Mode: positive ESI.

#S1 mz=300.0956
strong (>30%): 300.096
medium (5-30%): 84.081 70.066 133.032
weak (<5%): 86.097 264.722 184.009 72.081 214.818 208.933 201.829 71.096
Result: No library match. No formula scored well. By mass alone: 86.097 C5H12N+, 84.081 C5H10N+, 72.081 C4H10N+. Possible markers: 86.097 (leucine or isoleucine immonium), 84.081 (lysine or pipecolate immonium). RT 1.3 min.

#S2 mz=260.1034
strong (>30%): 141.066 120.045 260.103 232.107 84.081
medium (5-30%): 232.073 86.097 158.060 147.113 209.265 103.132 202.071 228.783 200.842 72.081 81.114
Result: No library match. No formula scored well. Mass differences fit C2H4 to 232.073. By mass alone: 141.066 C6H9N2O2+, 86.097 C5H12N+, 84.081 C5H10N+, 72.081 C4H10N+. Possible markers: 86.097 (leucine or isoleucine immonium), 84.081 (lysine or pipecolate immonium). RT 1.3 min.

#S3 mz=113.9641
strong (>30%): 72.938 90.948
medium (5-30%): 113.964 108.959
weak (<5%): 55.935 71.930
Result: Likely iron adduct ion: FeC2H4NO+. RT 1.2 min.

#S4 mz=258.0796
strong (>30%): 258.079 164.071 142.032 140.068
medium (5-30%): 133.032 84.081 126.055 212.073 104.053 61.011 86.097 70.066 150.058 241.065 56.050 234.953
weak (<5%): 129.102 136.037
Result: C11H16NO4S+; most likely C11H15NO4S as [M+H]+. No structure assigned. Class: Carboxylic acids and derivatives. This scan alone may not settle the call. RT 1.2 min.
Peaks: 258.079 C11H16NO4S+ precursor; 164.071 C9H10NO2+; 150.058 C5H12NO2S+; 142.032 C6H8NOS+; 133.032 C5H9O2S+; 126.055 C6H8NO2+; 104.053 C4H10NS+; 86.097 C5H12N+; 84.081 C5H10N+; 70.066 C4H8N+; 61.011 C2H5S+; 56.050 C3H6N+

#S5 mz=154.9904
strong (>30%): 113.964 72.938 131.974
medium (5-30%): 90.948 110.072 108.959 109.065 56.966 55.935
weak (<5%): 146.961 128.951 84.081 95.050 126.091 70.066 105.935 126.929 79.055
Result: Reads as inorganic or metal-containing ion. RT 1.3 min.

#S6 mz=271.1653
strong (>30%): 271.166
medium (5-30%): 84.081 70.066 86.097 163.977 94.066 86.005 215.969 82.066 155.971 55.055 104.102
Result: Tentative composition C13H23N2O4+. This scan alone may not settle the call. RT 1.4 min.
Peaks: 271.166 C13H23N2O4+ precursor; 94.066 C6H8N+; 86.097 C5H12N+; 84.081 C5H10N+; 82.066 C5H8N+; 70.066 C4H8N+; 55.055 C4H7+

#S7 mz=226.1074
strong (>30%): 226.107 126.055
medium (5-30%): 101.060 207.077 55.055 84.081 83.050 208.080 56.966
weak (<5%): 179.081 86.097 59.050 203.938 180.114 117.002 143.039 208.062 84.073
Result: C11H16NO4+; most likely C11H15NO4 as [M+H]+. No structure assigned. RT 1.4 min.
Peaks: 226.107 C11H16NO4+ precursor; 126.055 C6H8NO2+; 101.060 C5H9O2+; 86.097 C5H12N+; 84.081 C5H10N+; 83.050 C5H7O+; 59.050 C3H7O+; 55.055 C4H7+
Ranked candidates for C11H15NO4 [M+H]+: 5-(3-hydroxy-2-methyl-4-oxo-1-pyridinyl)pentanoic acid, Cc1c(O)c(=O)ccn1CCCCC(=O)O: 0.17; Cc1cc(O)cc(=O)n1CCCCC(=O)O (in silico): 0.06; other: 0.77

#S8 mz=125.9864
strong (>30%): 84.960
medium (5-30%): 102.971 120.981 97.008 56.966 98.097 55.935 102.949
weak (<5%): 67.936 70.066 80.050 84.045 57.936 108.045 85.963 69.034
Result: Likely calcium adduct ion: CaC3H4NO2+. RT 1.4 min.

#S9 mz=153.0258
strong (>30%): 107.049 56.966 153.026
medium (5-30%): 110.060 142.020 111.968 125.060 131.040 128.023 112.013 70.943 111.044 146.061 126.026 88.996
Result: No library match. No formula scored well. By mass alone: 107.049 C7H7O+. RT 1.5 min.

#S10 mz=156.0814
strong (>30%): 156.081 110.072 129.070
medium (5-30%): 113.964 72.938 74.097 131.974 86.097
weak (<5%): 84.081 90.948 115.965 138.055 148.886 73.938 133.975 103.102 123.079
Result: Tentative composition C11H10N+. RT 1.3 min.

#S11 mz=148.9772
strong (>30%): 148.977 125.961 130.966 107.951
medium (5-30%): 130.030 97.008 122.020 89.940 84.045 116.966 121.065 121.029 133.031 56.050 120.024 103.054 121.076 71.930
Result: Reads as inorganic or metal-containing ion. RT 1.3 min.

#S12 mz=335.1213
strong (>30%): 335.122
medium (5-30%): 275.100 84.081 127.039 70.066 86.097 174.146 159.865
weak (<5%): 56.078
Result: C14H20N2NaO6+; most likely C14H20N2O6 as [M+Na]+. No structure assigned. This ion alone may not settle the call. RT 1.6 min.
Peaks: 335.122 C14H20N2NaO6+ precursor; 275.100 C12H16N2NaO4+; 127.039 C6H7O3+; 86.097 C5H12N+; 84.081 C5H10N+; 70.066 C4H8N+

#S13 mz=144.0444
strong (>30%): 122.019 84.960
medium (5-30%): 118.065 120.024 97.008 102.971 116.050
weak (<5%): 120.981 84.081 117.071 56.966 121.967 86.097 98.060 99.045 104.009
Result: Tentative composition C9H6NO+. This scan alone may not settle the call. Much of the strong signal is not assigned to this ion. RT 1.4 min.

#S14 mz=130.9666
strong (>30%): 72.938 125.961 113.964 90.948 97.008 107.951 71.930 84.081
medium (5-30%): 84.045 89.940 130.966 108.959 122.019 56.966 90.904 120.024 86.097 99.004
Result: Reads as inorganic or metal-containing ion. RT 1.3 min.

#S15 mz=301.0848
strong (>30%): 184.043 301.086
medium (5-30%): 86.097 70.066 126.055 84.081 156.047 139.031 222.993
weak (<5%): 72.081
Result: Tentative composition C12H17N2O5S+. RT 1.6 min.
Peaks: 301.086 C12H17N2O5S+ precursor; 184.043 C8H10NO2S+; 156.047 C7H10NOS+; 126.055 C6H8NO2+; 86.097 C5H12N+; 84.081 C5H10N+; 72.081 C4H10N+; 70.066 C4H8N+

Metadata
Organism: Rattus norvegicus
Instrument: Q Exactive
Strain: Sprague Dawley
Treatment: control diet
Extract: methanol-water methanol-water (1:1)
Time: time point 1
Method: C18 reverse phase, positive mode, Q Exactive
Latitude and longitude as deposited: 42.06 N, 87.67 W
Material: feces
Data set: ONR Primary - Stool and Plasma
Keywords: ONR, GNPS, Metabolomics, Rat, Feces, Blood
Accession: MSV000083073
